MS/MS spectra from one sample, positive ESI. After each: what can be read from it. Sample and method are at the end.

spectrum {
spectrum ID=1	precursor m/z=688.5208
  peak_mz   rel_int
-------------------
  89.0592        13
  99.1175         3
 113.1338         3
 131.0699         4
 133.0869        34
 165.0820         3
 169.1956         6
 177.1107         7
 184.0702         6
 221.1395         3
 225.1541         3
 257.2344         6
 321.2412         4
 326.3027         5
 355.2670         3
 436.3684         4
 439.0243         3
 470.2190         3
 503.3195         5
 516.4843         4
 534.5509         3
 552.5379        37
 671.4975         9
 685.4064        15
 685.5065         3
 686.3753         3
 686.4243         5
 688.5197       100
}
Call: Likely formula C34H70O12 ([M+NH4]+, ion C34H74NO12+). Retention 6.6 min.

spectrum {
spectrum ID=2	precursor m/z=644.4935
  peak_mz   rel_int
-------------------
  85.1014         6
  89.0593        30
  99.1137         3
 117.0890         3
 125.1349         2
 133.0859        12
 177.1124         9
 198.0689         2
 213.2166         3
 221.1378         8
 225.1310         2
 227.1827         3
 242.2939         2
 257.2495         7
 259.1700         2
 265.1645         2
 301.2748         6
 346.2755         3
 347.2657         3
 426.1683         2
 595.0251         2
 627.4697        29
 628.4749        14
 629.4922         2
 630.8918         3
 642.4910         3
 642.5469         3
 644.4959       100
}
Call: [M+NH4]+ of C32H66O11; a weak lead is CCCCCCCCCCCCOCCOCCOCCOCCOCCOCCOCCOCCOCCOCCO or something close to it. A better scan would help confirm this. Retention 6.6 min.
Peak assignments: 85.1014 = C6H13+; 89.0593 = C4H9O2+; 133.0859 = C6H13O3+; 177.1124 = C8H17O4+; 221.1378 = C10H21O5+; 259.1700 = C17H23O2+; 265.1645 = C12H25O6+; 301.2748 = C21H35N+•; 627.4697 = C32H67O11+ (loss of NH3)
Ranked candidates for C32H66O11 [M+NH4]+: CCCCCCCCCCCCOCCOCCOCCOCCOCCOCCOCCOCCOCCOCCO 0.65; not listed 0.35

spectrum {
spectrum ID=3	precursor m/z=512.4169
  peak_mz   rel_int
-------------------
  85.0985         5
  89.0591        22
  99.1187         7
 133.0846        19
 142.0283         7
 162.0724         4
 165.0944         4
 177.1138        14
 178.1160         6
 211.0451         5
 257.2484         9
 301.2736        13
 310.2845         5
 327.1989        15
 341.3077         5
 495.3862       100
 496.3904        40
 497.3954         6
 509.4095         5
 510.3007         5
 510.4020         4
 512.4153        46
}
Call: [M+NH4]+ of C26H54O8; a weak lead is Dodecylheptaglycol, CCCCCCCCCCCCOCCOCCOCCOCCOCCOCCOCCO or something close to it. Class: Organooxygen compounds. A better scan would help confirm this. Retention 6.7 min.
Peak assignments: 89.0591 = C4H9O2+; 177.1138 = C11H15NO+•; 495.3862 = C26H55O8+ (loss of NH3); 512.4153 = C26H58NO8+ (precursor)
Ranked candidates for C26H54O8 [M+NH4]+: Dodecylheptaglycol, CCCCCCCCCCCCOCCOCCOCCOCCOCCOCCOCCO 0.61; not listed 0.39

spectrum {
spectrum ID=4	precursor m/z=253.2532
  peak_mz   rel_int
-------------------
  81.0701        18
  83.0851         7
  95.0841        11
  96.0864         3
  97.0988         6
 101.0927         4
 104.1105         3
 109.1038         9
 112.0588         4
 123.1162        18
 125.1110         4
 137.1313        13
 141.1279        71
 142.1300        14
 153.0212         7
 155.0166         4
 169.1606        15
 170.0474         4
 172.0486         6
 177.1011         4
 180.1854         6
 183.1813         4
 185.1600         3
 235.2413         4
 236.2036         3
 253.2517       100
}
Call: Likely formula C17H32O ([M+H]+, ion C17H33O+). A better scan would help confirm this. Retention 6.7 min.
Peak assignments: 81.0701 = C6H9+; 83.0851 = C6H11+; 123.1162 = C9H15+; 137.1313 = C10H17+; 141.1279 = C9H17O+; 235.2413 = C17H31+ (loss of H2O); 253.2517 = C17H33O+ (precursor)

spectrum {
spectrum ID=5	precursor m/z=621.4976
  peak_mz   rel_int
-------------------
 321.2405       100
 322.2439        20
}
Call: Best ion formula, uncertain: C36H68NaO6+. The selected precursor is its M+2 isotope peak. Retention 6.7 min.

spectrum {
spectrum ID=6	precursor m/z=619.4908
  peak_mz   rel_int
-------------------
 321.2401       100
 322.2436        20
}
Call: Best ion formula, uncertain: C36H68NaO6+. Retention 6.7 min.
Peak assignments: 321.2401 = C18H34NaO3+

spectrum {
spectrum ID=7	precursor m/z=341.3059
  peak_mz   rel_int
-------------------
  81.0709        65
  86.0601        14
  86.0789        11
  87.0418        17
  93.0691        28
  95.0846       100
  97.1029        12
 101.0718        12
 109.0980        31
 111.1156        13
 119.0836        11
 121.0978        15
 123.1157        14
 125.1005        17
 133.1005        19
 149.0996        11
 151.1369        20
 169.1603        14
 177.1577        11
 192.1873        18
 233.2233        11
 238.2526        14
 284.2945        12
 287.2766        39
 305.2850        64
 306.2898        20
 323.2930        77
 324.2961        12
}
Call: Composition C21H41O3+; not identified further. Retention 6.7 min.

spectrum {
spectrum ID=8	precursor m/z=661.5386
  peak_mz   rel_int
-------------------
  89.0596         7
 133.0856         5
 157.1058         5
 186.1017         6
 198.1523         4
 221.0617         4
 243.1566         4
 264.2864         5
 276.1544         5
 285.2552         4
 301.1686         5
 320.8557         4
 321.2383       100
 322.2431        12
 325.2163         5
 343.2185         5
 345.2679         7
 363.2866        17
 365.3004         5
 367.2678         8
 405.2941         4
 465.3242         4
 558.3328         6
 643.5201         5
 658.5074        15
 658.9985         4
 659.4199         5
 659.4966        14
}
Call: Best ion formula, uncertain: C39H74NaO6+. Retention 6.7 min.
Peak assignments: 243.1566 = C11H24NaO4+; 321.2383 = C18H34NaO3+; 363.2866 = C21H40NaO3+; 365.3004 = C21H42NaO3+

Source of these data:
Organism: Homo sapiens
Mass spectrometer: maXis
Study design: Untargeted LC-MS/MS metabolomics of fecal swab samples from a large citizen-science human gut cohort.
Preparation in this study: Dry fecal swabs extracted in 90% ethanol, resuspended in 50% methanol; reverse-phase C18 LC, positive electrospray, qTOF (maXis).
Clinical group: unhealthy (not otherwise specified)
Material: feces
Extract: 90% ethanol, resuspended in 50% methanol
Project: AmericanGut3K dataset
